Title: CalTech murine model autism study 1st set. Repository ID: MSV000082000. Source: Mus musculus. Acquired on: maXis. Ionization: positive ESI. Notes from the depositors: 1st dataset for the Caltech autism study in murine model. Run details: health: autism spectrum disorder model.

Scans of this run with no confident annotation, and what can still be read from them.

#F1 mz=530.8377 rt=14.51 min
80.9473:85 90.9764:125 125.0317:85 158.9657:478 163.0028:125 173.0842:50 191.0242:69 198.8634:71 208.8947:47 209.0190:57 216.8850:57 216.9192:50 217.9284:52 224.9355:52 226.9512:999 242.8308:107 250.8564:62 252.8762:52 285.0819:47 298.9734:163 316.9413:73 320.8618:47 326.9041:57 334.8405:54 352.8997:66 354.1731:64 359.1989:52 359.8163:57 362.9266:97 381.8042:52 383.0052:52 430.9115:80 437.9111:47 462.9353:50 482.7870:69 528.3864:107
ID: Likely inorganic or metal-containing ion. This scan alone may not settle the call.

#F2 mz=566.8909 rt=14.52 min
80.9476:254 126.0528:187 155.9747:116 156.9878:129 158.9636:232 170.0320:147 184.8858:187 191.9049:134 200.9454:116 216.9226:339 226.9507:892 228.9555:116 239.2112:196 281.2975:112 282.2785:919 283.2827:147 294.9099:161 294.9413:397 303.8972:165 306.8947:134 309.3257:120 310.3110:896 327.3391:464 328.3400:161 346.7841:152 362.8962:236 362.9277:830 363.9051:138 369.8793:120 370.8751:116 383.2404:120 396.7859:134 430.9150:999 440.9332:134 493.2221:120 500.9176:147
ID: Likely inorganic or metal-containing ion. This scan alone may not settle the call.

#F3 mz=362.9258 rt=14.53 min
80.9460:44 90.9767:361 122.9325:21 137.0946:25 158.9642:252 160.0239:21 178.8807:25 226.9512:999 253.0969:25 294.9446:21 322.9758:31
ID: Likely inorganic or metal-containing ion.

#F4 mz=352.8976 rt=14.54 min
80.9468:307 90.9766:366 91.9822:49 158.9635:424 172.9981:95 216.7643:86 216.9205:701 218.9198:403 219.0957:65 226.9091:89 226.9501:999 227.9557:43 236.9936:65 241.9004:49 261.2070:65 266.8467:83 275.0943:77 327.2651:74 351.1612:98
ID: Likely inorganic or metal-containing ion.

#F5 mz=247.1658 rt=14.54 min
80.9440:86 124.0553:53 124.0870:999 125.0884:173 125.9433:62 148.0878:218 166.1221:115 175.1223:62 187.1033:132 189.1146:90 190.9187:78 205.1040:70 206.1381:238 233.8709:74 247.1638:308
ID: Ion formula probably C12H19N6+. This scan alone may not settle the call.
Peak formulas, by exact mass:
  124.0870: C6H10N3+
  206.1381: C10H16N5+
  247.1638: C12H19N6+ (precursor)

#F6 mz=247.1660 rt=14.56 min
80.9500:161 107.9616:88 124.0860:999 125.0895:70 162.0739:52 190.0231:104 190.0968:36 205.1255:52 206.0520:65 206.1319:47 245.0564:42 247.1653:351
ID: Ion formula probably C12H19N6+. This scan alone may not settle the call.
Peak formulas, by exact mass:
  124.0860: C6H10N3+
  247.1653: C12H19N6+ (precursor)

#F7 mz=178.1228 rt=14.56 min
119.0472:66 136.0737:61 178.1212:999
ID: Ion formula probably C11H16NO+. This scan alone may not settle the call.

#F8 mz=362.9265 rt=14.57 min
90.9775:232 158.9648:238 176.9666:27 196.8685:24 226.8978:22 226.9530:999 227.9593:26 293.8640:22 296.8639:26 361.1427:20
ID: Likely inorganic or metal-containing ion.

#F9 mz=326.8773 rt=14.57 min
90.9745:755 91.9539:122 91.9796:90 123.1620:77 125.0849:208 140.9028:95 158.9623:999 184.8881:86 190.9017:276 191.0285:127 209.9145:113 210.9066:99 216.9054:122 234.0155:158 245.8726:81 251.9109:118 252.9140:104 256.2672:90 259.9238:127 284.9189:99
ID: Likely salt cluster ion: C2H4O4Cl2F3Na3K+. This scan alone may not settle the call.

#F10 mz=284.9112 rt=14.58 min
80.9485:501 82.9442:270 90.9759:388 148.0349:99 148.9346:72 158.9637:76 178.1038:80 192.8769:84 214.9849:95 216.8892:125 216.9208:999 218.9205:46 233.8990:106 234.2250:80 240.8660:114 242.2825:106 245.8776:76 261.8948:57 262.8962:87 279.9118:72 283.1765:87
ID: Likely inorganic or metal-containing ion.

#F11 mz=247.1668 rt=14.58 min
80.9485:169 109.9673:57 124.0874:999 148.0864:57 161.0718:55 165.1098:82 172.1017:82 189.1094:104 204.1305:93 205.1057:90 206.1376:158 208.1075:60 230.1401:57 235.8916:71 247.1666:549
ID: Composition C12H19N6+; not identified further. This scan alone may not settle the call.
Peak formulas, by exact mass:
  124.0874: C6H10N3+
  148.0864: C8H10N3+
  230.1401: C12H16N5+
  247.1666: C12H19N6+ (precursor)

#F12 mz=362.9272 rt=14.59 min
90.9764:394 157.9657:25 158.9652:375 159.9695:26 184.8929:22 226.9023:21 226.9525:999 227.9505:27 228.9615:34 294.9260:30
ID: Likely inorganic or metal-containing ion.

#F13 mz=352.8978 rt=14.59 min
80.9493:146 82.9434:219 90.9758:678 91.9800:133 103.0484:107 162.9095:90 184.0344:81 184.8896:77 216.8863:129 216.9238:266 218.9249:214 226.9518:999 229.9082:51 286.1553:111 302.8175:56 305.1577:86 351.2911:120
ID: Likely inorganic or metal-containing ion.

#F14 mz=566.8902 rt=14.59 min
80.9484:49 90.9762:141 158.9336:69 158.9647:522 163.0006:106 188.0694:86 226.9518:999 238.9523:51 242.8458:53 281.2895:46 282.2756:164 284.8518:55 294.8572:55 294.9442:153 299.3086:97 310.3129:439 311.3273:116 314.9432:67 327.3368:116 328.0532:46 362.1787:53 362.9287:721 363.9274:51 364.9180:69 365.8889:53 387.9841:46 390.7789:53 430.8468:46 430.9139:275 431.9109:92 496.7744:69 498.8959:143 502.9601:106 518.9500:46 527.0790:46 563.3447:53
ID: Likely inorganic or metal-containing ion. This scan alone may not settle the call.

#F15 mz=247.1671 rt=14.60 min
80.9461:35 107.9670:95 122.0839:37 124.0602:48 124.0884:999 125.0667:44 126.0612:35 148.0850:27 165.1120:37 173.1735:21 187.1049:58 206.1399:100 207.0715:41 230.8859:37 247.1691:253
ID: Ion formula probably C12H19N6+. This scan alone may not settle the call.

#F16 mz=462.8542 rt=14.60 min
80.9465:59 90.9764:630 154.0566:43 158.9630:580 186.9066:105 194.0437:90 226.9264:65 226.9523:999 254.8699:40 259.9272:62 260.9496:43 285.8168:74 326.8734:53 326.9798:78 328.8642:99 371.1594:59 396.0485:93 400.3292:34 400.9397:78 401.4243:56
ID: Likely inorganic or metal-containing ion.
